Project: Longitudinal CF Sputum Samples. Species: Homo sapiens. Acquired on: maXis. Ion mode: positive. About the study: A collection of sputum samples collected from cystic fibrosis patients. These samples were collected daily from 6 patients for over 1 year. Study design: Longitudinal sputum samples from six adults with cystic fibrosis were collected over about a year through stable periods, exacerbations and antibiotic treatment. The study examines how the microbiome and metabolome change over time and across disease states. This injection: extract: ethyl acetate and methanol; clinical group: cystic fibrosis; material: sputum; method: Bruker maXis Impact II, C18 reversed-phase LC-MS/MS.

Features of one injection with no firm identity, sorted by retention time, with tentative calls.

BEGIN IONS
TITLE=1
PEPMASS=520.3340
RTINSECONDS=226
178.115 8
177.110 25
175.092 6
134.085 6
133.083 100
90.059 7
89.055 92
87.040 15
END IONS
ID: Best ion formula, uncertain: C22H50NO12+. A better scan would help confirm this. Much of the strong signal is not assigned to this ion.

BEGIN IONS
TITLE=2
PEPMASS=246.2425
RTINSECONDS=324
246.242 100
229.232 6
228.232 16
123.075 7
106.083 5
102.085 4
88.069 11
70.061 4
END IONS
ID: The ion is C14H32NO2+. A better scan would help confirm this.

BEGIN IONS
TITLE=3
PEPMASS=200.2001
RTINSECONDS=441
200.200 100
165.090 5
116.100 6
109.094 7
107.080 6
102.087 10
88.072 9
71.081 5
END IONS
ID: Best ion formula, uncertain: C12H26NO+.
